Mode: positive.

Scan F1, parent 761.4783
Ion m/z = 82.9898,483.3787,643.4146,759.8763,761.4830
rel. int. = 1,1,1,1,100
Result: The ion is C41H70NaO11+. Another ion of the same compound would help confirm this. Retention time: 3.0 min.

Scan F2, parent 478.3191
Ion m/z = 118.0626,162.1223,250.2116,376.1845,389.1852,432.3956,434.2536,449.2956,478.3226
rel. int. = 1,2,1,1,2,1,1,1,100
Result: The ion is C33H40N3+. This scan alone may not settle the call. Retention time: 3.1 min.

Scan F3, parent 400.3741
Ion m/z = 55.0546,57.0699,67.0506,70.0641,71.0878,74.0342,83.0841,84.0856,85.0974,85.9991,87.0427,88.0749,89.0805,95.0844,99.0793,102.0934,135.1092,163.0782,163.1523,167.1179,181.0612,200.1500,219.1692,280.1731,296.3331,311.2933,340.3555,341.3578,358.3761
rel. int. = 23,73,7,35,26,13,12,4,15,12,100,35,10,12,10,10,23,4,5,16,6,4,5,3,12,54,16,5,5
annotation = C4H7+,C4H9+,-,C4H8N+,-,-,C6H11+,-,-,-,C4H7O2+,C4H10NO+,-,C7H11+,C6H11O+,-,-,-,-,-,-,-,-,-,C20H42N+,C20H39O2+,C22H46NO+,-,-
Result: The ion is C24H50NO3+. This scan alone may not settle the call. Retention time: 3.2 min.
Chance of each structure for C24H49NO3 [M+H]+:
2-[2-hydroxyethyl(octadecyl)amino]ethyl acetate, CCCCCCCCCCCCCCCCCCN(CCO)CCOC(C)=O (36%)
not listed (64%)

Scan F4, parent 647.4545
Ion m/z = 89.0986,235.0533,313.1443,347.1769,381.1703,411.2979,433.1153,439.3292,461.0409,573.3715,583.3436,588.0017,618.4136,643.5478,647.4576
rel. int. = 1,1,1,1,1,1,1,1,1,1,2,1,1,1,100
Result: The ion is C42H64O3P+. This scan alone may not settle the call. Retention time: 3.2 min.

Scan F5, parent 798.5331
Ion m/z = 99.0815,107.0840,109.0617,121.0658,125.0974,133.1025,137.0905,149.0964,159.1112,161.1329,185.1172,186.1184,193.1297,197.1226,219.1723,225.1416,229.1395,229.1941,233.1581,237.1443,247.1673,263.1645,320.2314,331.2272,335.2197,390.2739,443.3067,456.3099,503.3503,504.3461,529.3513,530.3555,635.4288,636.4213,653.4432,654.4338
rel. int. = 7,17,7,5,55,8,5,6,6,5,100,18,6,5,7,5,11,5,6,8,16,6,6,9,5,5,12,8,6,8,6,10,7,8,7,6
annotation = C6H11O+,C8H11+,-,C8H9O+,-,-,-,C10H13O+,-,C12H17+,C10H17O3+,-,-,-,C15H23O+,-,-,C17H25+,-,-,C16H23O2+,C16H23O3+,-,C21H31O3+,C20H31O4+,-,-,-,-,-,C25H53O11+,C24H52NO11+,-,-,-,-
Result: Best ion formula, uncertain: C43H76NO12+. Retention time: 3.2 min.

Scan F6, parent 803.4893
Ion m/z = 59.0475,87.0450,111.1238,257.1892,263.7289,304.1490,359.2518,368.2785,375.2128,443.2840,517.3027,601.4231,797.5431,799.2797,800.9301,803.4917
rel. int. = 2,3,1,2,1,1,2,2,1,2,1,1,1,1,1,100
annotation = C3H7O+,C4H7O2+,-,-,-,-,C21H36NaO3+,-,-,C20H43O10+,C26H45O10+,-,-,-,-,C43H72NaO12+ precursor
Result: [M+Na]+ of C43H72O12; a weak lead is COC(=O)C(C)C1OC(CC2CC(OC)C(C)C3(O2)OC(C)(C2CCC(C)(C4OC(C5OC(O)(COC(C)=O)C(C)CC5C)CC4C)O2)CC3C)CCC1C or something close to it. Another ion of the same compound would help confirm this. Retention time: 3.2 min.

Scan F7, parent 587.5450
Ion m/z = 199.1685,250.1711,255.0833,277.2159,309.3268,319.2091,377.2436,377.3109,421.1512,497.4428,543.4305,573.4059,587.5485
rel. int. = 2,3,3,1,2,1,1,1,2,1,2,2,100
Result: The ion is C36H72N2NaO2+. Another ion of the same compound would help confirm this. Retention time: 3.3 min.

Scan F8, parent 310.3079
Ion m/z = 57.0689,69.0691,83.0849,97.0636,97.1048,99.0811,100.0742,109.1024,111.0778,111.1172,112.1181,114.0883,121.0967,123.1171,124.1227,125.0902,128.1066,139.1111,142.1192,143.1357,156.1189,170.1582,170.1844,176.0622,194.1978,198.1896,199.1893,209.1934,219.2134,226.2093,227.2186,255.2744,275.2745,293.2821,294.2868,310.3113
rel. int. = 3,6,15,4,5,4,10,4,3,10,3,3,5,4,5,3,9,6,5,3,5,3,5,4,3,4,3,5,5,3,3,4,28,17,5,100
annotation = C4H9+,C5H9+,C6H11+,C6H9O+,-,C6H11O+,C5H10NO+,C8H13+,-,C8H15+,-,-,-,C9H15+,-,-,C7H14NO+,C9H15O+,-,-,-,-,-,-,-,-,-,-,-,-,-,-,C20H35+,C20H37O+,-,C20H40NO+ precursor
Result: Likely the lipid FA 20:1 amide (C20H39NO, [M+H]+). Retention time: 3.3 min.

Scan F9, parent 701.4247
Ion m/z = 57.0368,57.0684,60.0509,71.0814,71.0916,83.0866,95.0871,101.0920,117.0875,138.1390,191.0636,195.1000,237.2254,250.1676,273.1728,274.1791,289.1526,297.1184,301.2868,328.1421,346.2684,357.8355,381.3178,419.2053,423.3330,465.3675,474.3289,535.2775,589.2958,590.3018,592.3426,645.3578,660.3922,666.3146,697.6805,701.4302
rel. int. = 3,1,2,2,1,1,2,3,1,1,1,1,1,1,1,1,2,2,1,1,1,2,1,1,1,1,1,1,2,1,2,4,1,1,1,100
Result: Mass differences fit C4H8 to 645.3578. By mass alone: 83.0866 C6H11+, 57.0684 C4H9+. No formula scored well. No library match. Retention time: 3.4 min.

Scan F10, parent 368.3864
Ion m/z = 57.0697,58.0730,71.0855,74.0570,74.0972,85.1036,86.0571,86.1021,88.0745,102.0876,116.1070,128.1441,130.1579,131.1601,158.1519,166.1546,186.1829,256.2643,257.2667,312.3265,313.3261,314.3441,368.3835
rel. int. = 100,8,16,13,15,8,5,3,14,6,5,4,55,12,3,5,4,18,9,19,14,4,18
annotation = C4H9+,-,C5H11+,-,C4H12N+,-,-,-,C4H10NO+,-,C6H14NO+,C8H18N+,C8H20N+,-,-,-,C11H24NO+,C16H34NO+,-,C20H42NO+,-,-,C24H50NO+ precursor
Result: Ion C24H50NO+, likely [M+H]+ of C24H49NO; structure open. Likely class: Fatty Acyls. This scan alone may not settle the call. Retention time: 3.4 min.
Chance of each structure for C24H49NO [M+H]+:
N,N-dibutylhexadecanamide, CCCCCCCCCCCCCCCC(=O)N(CCCC)CCCC (45%)
not listed (55%)

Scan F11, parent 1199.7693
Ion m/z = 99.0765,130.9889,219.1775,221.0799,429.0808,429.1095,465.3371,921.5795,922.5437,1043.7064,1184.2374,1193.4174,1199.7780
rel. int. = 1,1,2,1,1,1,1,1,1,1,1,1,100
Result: Best ion formula, uncertain: C73H108NaO12+. This scan alone may not settle the call. Retention time: 3.4 min.

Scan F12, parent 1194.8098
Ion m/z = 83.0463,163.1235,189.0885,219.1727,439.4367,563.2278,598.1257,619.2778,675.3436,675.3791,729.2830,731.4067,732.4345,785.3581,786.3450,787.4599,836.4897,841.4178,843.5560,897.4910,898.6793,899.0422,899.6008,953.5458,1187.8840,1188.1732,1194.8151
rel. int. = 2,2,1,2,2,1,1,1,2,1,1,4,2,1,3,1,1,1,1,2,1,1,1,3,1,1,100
annotation = -,-,C12H13O2+,C15H23O+,-,-,-,-,C40H51O9+,-,C41H45O12+,C44H59O9+,C40H62NO11+,C45H53O12+,C44H52NO12+,C44H67O12+,C48H70NO11+,C49H61O12+,-,-,C54H92NO9+,-,C56H83O9+,C57H77O12+,-,-,C73H112NO12+ precursor
Result: Best ion formula, uncertain: C73H112NO12+. Another ion of the same compound would help confirm this. Retention time: 3.4 min.

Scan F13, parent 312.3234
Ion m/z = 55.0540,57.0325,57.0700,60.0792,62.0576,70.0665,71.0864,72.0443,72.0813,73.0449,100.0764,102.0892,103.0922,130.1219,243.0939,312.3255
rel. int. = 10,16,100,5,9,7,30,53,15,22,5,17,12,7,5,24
annotation = C4H7+,C3H5O+,C4H9+,C3H10N+,-,C4H8N+,C5H11+,C3H6NO+,C4H10N+,-,C5H10NO+,-,-,C7H16NO+,-,C20H42NO+ precursor
Result: Ion C20H42NO+, likely [M+H]+ of C20H41NO; structure open. Likely class: Fatty Acyls. Retention time: 3.5 min.
Chance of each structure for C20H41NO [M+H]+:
N,N-dimethyloctadecanamide, CCCCCCCCCCCCCCCCCC(=O)N(C)C (30%)
not listed (70%)

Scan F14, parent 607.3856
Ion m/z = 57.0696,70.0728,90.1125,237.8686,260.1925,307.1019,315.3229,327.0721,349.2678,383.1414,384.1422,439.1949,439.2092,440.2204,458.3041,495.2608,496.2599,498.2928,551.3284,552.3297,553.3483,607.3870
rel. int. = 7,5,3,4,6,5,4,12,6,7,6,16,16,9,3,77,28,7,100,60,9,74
annotation = C4H9+,-,-,-,-,-,-,-,-,C22H24O4P+,-,-,-,-,-,C30H40O4P+,-,-,C34H48O4P+,-,-,C38H56O4P+ precursor
Result: Ion C38H56O4P+, likely [M+H]+ of C38H55O4P; structure open. Likely class: Organic phosphoric acids and derivatives. This scan alone may not settle the call. Retention time: 3.5 min.
Chance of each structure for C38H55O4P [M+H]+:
CC(C)(C)c1ccc(OP(=O)(Oc2ccc(C(C)(C)C)cc2C(C)(C)C)Oc2ccc(C(C)(C)C)cc2C(C)(C)C)cc1 (in silico) (14%)
not listed (86%)

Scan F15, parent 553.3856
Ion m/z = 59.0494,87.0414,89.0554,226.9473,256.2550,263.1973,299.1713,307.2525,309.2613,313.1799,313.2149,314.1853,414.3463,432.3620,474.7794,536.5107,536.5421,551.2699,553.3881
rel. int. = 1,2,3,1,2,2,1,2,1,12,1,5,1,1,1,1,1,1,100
annotation = C3H7O+,-,-,-,-,-,-,-,-,C20H25O3+,-,-,-,-,-,-,-,-,C33H54NaO5+ precursor
Result: [M+Na]+ of C33H54O5; a weak lead is vitamin e succinate, Cc1c(C)c2c(c(C)c1OC(=O)CCC(=O)O)CCC(C)(CCCC(C)CCCC(C)CCCC(C)C)O2 or something close to it. Likely class: Prenol lipids. This scan alone may not settle the call. Retention time: 3.5 min.
Chance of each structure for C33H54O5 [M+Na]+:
vitamin e succinate, Cc1c(C)c2c(c(C)c1OC(=O)CCC(=O)O)CCC(C)(CCCC(C)CCCC(C)CCCC(C)C)O2 (61%)
not listed (39%)

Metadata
Organism or sample type: Antarctic bacteria
Mass spectrometer: Agilent QTOF
Preparation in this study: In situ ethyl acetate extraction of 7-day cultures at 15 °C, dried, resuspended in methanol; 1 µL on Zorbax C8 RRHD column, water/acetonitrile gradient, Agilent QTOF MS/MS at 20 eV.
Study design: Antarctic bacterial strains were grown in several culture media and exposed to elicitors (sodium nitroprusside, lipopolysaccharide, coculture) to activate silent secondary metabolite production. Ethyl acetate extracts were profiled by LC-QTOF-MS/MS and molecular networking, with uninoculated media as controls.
This injection: treatment: sodium nitroprusside (SNP); medium: M1
Study: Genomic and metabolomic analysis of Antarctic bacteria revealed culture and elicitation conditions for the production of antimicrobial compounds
